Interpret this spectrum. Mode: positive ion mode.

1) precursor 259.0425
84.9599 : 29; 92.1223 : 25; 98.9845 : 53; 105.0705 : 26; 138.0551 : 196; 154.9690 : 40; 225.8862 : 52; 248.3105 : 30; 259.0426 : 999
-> Tentative composition C8H12NaO8+. This scan alone may not settle the call. Elutes at 342 s.

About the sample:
Species named by the depositors: Solanum lycopersicum
Instrument: Q Exactive
Study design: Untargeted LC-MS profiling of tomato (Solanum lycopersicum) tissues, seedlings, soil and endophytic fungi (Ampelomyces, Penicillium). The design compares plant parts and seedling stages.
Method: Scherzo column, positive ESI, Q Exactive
Material: soil
Extract: methanol-water (1:1)
Study: Tomato Endophyte Positive Mode
Keywords: Tomato, Endophyte
